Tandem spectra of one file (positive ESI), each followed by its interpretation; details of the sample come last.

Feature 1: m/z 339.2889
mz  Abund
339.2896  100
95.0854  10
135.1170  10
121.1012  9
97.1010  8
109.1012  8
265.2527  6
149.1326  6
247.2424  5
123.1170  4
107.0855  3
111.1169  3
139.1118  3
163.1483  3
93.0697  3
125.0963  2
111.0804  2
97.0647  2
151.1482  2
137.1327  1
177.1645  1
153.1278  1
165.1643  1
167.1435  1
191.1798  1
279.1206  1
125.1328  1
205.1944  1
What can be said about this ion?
Likely formula C21H40O4 ([M+H-H2O]+, ion C21H39O3+). RT = 22.4 min.
Annotated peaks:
m/z 93.0697 C7H9+
m/z 95.0854 C7H11+
m/z 97.0647 C6H9O+
m/z 97.1010 C7H13+
m/z 107.0855 C8H11+
m/z 109.1012 C8H13+
m/z 111.0804 C7H11O+
m/z 111.1169 C8H15+
m/z 121.1012 C9H13+
m/z 123.1170 C9H15+
m/z 125.0963 C8H13O+
m/z 125.1328 C9H17+
m/z 135.1170 C10H15+
m/z 137.1327 C10H17+
m/z 139.1118 C9H15O+
m/z 149.1326 C11H17+
m/z 151.1482 C11H19+
m/z 153.1278 C10H17O+
m/z 163.1483 C12H19+
m/z 165.1643 C12H21+
m/z 167.1435 C11H19O+
m/z 177.1645 C13H21+
m/z 191.1798 C14H23+
m/z 205.1944 C15H25+
m/z 247.2424 C18H31+ loss of C3H8O3
m/z 265.2527 C18H33O+ loss of C3H6O2
m/z 339.2896 precursor

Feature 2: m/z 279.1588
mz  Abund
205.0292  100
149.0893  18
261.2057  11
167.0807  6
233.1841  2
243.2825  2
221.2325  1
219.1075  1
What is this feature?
Ion formula C16H23O4+; adduct and structure open. This scan alone may not settle the call. Some main peaks are unassigned, so the spectrum may be mixed. RT = 22.7 min

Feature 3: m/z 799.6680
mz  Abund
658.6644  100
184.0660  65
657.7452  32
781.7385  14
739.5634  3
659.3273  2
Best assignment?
Ion formula probably C46H92N2O6P+. This scan alone may not settle the call. RT = 23.1 min

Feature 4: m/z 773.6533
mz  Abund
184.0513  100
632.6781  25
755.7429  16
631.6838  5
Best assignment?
A weak lead: SM 39:1;O2, C44H89N2O6P, [M+H]+. RT = 22.9 min.
Annotated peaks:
m/z 184.0513 C12H8O2+•

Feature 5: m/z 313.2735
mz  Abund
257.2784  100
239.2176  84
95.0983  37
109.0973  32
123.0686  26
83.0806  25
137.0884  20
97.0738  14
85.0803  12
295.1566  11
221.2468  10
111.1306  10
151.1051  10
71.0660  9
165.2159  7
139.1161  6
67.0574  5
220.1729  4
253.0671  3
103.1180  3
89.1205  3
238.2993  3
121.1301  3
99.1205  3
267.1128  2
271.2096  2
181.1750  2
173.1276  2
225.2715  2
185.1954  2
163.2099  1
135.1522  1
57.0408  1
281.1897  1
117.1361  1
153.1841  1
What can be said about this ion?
Ion formula C19H37O3+; adduct and structure open. This scan alone may not settle the call. Some main peaks are unassigned, so the spectrum may be mixed. RT = 22.5 min

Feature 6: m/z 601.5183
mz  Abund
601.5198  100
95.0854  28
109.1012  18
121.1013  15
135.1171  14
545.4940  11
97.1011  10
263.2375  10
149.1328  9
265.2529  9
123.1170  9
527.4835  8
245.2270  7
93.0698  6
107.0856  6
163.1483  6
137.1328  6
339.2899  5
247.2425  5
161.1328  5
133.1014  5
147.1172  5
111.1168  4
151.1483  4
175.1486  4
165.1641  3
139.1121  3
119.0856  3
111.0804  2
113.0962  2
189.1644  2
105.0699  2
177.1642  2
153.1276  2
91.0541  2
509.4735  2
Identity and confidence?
Ion formula probably C39H69O4+. RT = 22.7 min.
Annotated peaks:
m/z 91.0541 C7H7+
m/z 93.0698 C7H9+
m/z 95.0854 C7H11+
m/z 97.1011 C7H13+
m/z 105.0699 C8H9+
m/z 107.0856 C8H11+
m/z 109.1012 C8H13+
m/z 111.0804 C7H11O+
m/z 111.1168 C8H15+
m/z 113.0962 C7H13O+
m/z 119.0856 C9H11+
m/z 121.1013 C9H13+
m/z 123.1170 C9H15+
m/z 133.1014 C10H13+
m/z 135.1171 C10H15+
m/z 137.1328 C10H17+
m/z 139.1121 C9H15O+
m/z 147.1172 C11H15+
m/z 149.1328 C11H17+
m/z 151.1483 C11H19+
m/z 153.1276 C10H17O+
m/z 161.1328 C12H17+
m/z 163.1483 C12H19+
m/z 165.1641 C12H21+
m/z 175.1486 C13H19+
m/z 177.1642 C13H21+
m/z 189.1644 C14H21+
m/z 245.2270 C18H29+
m/z 247.2425 C18H31+
m/z 263.2375 C18H31O+
m/z 265.2529 C18H33O+
m/z 339.2899 C21H39O3+
m/z 509.4735 C36H61O+ loss of C3H8O3
m/z 527.4835 C36H63O2+ loss of C3H6O2
m/z 545.4940 C36H65O3+ loss of C3H4O
m/z 601.5198 precursor

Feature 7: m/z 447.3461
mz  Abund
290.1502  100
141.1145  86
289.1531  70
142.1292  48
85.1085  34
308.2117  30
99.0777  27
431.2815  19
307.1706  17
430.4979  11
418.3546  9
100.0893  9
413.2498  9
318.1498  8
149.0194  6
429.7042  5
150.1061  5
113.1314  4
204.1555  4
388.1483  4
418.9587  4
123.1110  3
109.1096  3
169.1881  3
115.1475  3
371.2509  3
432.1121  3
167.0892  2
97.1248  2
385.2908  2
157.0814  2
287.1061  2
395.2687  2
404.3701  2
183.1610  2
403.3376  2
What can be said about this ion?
Ion formula probably C28H47O4+. Some main peaks are unassigned, so the spectrum may be mixed. RT = 23.3 min

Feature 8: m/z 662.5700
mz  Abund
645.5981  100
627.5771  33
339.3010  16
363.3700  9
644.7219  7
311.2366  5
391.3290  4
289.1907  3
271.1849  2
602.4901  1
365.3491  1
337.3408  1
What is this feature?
Ion formula probably C41H76NO5+. This scan alone may not settle the call. Some main peaks are unassigned, so the spectrum may be mixed. RT = 23.0 min

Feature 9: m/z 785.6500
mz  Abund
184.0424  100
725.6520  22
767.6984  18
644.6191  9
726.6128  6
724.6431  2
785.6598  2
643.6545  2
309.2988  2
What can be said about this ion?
Ion formula probably C45H90N2O6P+. This scan alone may not settle the call. RT = 22.7 min

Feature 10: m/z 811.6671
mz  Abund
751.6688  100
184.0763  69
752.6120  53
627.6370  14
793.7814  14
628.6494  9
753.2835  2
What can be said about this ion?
Ion formula probably C47H92N2O6P+. RT = 22.4 min

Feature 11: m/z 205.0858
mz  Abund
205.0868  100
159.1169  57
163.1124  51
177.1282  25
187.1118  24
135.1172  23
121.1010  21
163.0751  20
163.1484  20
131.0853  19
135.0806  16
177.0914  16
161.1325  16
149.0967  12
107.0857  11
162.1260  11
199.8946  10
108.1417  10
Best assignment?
Ion formula probably C12H13O3+. This scan alone may not settle the call. RT = 22.8 min

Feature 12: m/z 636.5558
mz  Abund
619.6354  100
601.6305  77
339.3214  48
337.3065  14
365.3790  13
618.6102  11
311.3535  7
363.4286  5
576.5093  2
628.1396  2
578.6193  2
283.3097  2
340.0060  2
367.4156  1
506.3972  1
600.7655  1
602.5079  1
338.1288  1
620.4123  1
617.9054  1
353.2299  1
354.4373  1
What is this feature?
Likely inorganic or metal-containing ion. This scan alone may not settle the call. RT = 22.8 min

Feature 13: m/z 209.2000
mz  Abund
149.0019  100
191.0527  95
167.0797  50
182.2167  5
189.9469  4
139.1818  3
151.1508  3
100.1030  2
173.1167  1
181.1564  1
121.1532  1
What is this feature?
Likely siloxane background ion. This scan alone may not settle the call. RT = 23.2 min

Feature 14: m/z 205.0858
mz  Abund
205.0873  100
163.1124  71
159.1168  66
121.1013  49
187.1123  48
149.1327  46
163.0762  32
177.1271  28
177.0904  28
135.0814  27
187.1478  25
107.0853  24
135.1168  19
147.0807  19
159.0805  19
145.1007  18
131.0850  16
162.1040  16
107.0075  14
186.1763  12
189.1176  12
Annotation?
Ion formula C12H13O3+; adduct and structure open. This scan alone may not settle the call. RT = 23.1 min

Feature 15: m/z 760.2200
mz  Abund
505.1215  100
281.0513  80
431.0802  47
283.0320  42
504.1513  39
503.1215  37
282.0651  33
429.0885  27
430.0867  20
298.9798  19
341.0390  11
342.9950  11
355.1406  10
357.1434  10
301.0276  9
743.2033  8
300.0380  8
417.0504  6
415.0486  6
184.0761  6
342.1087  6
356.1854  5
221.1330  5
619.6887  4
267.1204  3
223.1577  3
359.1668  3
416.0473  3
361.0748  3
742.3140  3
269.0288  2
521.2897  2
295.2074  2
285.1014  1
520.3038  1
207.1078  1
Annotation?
Likely siloxane background ion. This scan alone may not settle the call. RT = 22.9 min

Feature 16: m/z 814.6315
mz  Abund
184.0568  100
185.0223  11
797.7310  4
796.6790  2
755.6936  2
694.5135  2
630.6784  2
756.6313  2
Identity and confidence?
Ion formula probably C46H89NO8P+. RT = 22.6 min

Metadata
Sample origin: Homo sapiens
Mass spectrometer: LTQ Orbitrap Velos
Preparation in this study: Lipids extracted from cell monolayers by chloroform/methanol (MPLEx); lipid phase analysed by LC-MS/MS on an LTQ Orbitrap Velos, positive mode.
Material: hepatocarcinoma cell line cells
Method: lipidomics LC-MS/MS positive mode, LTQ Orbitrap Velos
Treatment: mock infection (no virus)
Extract: chloroform/methanol lipid phase (MPLEx)
Time: 0 h
Data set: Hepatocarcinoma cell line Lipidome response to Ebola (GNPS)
Keywords: omics, lipidomics, Ebola
Repository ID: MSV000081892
